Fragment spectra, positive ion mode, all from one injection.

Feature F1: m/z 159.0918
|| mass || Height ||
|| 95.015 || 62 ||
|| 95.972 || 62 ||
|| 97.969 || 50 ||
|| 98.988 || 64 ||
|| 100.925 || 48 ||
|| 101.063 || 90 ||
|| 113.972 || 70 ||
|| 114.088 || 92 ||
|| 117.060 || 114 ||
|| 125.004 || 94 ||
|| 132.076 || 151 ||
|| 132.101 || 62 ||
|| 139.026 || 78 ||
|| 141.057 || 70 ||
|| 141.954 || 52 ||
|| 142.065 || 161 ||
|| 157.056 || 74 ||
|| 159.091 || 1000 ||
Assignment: Ion formula C10H11N2+; adduct and structure open. This scan alone may not settle the call. tR 107 s.

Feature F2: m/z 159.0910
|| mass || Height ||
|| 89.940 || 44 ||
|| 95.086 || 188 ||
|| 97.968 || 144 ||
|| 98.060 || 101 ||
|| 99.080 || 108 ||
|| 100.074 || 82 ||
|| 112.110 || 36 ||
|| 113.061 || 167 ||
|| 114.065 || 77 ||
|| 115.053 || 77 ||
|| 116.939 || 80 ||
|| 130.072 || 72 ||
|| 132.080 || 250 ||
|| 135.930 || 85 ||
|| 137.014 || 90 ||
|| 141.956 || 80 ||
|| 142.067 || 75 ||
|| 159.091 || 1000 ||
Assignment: Ion formula probably C10H11N2+. This scan alone may not settle the call. tR 110 s.

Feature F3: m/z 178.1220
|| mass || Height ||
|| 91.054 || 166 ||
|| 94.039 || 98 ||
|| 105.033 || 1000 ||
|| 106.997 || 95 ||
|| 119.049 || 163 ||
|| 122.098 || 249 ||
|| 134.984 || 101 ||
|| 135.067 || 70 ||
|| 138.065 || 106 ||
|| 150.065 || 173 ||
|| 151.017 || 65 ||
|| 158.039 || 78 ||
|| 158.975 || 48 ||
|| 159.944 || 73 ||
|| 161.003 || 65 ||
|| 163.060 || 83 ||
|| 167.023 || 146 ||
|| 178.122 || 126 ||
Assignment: Ion formula probably C11H16NO+. This scan alone may not settle the call. (p = 0.77). tR 112 s.
Annotated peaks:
- 178.122 C11H16NO+ precursor
- 119.049 C8H7O+ (C3H9N lost)
- 105.033 C7H5O+ (C4H11N lost)
- 91.054 C7H7+ (C4H9NO lost)

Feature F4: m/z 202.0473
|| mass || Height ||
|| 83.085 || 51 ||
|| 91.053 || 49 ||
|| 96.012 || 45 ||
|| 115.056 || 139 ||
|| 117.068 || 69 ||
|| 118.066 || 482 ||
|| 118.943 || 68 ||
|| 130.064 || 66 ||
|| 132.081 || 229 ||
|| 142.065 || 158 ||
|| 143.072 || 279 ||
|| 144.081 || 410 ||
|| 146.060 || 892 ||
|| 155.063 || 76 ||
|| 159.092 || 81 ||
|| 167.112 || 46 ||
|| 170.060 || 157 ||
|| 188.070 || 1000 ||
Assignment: Ion formula probably C9H9NNaO3+. This ion alone may not settle the call. Some main peaks are unassigned, so the spectrum may be mixed. tR 111 s.

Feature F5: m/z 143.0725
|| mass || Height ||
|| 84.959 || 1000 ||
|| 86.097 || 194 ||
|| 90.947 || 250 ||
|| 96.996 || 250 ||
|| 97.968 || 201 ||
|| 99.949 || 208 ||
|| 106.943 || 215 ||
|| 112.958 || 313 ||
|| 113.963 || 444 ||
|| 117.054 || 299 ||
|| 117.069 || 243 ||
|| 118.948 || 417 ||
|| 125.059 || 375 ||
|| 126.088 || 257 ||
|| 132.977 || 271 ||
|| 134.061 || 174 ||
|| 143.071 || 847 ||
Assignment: No formula scored well. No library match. tR 110 s.

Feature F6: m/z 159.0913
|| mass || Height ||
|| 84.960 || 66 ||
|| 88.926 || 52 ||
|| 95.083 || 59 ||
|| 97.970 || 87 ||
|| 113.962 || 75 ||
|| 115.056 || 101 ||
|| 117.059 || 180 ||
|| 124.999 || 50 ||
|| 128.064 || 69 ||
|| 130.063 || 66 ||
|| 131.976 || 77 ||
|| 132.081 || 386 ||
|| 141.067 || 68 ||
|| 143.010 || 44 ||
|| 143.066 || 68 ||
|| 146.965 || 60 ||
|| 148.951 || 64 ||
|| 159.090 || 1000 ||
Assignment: Ion formula C10H11N2+; adduct and structure open. This scan alone may not settle the call. tR 109 s.

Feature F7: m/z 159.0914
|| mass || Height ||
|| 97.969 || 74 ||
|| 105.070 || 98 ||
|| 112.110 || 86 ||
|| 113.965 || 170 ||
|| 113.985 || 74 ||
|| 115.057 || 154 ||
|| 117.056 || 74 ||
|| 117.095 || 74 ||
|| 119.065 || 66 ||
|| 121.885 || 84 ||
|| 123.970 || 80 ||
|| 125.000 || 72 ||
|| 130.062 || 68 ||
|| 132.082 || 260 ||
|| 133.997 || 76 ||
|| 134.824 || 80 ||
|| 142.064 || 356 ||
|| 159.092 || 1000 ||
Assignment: C10H11N2+; most likely C10H10N2 as [M+H]+. No structure assigned. tR 108 s.

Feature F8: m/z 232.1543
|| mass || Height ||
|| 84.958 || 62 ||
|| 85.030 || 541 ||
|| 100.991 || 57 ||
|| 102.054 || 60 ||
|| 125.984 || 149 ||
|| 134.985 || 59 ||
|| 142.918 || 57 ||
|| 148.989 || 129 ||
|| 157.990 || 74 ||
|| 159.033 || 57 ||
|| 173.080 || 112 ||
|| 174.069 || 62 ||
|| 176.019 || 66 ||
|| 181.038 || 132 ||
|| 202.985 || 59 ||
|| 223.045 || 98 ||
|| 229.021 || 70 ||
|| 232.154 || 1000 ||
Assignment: Ion formula probably C11H22NO4+. tR 103 s.

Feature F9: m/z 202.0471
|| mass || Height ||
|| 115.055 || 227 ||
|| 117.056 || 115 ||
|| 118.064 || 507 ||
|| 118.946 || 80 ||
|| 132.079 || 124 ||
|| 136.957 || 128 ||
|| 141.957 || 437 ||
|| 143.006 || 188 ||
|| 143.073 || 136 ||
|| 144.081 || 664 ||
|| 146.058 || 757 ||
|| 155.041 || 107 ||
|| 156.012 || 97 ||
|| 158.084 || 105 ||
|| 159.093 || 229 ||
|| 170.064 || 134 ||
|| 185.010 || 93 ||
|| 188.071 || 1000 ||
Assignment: Ion formula probably C9H9NNaO3+. This ion alone may not settle the call. Some main peaks are unassigned, so the spectrum may be mixed. tR 102 s.

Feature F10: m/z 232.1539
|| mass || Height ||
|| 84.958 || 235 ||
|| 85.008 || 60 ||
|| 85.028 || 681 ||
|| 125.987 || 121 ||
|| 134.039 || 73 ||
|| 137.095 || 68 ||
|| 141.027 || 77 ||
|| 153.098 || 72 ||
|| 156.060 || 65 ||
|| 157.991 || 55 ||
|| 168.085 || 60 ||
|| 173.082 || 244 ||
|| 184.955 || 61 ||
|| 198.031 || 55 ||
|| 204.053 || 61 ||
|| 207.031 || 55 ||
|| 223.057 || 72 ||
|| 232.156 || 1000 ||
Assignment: Fragments with one fitting formula: 173.082 C9H9N4+, 85.028 C4H5O2+. No formula scored well. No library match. tR 104 s.

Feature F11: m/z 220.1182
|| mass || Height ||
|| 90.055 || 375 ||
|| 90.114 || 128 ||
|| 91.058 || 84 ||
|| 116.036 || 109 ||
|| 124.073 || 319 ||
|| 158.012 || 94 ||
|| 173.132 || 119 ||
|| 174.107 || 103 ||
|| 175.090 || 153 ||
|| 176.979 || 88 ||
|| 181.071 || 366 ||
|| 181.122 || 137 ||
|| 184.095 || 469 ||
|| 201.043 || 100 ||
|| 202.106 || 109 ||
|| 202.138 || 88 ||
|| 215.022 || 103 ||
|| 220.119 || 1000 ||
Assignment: Ion formula probably C9H18NO5+. tR 112 s.

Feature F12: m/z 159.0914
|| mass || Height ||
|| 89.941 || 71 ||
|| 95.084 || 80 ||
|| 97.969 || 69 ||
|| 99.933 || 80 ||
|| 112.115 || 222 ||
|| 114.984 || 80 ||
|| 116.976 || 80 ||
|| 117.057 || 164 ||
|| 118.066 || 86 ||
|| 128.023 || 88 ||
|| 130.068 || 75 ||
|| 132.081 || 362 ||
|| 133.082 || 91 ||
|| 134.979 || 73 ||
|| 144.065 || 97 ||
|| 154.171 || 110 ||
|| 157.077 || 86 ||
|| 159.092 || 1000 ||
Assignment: C10H11N2+; most likely C10H10N2 as [M+H]+. No structure assigned. tR 112 s.

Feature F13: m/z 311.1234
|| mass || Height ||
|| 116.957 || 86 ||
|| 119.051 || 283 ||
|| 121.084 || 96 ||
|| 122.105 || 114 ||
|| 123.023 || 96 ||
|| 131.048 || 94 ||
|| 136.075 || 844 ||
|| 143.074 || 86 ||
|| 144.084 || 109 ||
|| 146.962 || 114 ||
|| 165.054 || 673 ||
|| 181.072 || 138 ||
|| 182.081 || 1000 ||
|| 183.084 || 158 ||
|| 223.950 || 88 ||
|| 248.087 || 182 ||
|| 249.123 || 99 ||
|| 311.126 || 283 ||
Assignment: Likely Glutamyltyrosine, NC(CCC(=O)NC(Cc1ccc(O)cc1)C(=O)O)C(=O)O or a close isomer (C14H18N2O6, [M+H]+). Likely class: Carboxylic acids and derivatives. (p = 0.74). tR 107 s.
Annotated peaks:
- 311.126 C14H19N2O6+ precursor
- 249.123 C13H17N2O3+ (CH2O3 lost)
- 182.081 C9H12NO3+
- 181.072 C9H11NO3+•
- 165.054 C9H9O3+
- 136.075 C8H10NO+
- 131.048 C9H7O+
Candidates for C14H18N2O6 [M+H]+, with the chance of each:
- 45% Glutamyltyrosine, NC(CCC(=O)NC(Cc1ccc(O)cc1)C(=O)O)C(=O)O
- 13% alpha-Glutamyl-Tyrosine, NC(CCC(=O)O)C(=O)NC(Cc1ccc(O)cc1)C(=O)O
- 42% other

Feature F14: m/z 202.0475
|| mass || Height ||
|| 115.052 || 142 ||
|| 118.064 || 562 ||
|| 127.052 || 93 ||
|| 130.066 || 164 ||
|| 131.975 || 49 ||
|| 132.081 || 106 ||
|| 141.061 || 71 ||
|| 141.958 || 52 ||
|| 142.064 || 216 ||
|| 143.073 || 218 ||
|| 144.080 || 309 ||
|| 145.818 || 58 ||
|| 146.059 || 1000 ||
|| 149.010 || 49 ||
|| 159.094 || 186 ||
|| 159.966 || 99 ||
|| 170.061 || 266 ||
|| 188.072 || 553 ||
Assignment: Ion formula probably C9H9NNaO3+. This ion alone may not settle the call. tR 107 s.

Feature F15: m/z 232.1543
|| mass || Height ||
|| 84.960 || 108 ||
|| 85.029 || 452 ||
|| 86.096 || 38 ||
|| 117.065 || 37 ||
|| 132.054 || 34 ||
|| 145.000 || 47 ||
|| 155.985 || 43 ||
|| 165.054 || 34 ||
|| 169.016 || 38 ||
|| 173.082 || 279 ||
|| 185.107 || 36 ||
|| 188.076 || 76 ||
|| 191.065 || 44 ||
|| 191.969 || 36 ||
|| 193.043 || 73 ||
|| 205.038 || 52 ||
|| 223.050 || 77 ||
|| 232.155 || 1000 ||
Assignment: Ion formula C11H22NO4+; adduct and structure open. tR 109 s.

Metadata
Organism or sample type: Homo sapiens
Acquired on: maXis 4G
Study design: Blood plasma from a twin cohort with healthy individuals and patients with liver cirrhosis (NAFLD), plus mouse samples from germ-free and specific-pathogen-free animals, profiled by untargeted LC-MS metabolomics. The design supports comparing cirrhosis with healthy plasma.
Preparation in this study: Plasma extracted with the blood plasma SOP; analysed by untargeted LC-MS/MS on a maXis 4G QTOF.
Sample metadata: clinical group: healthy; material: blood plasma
Data set: Nobel twin study blood plasma
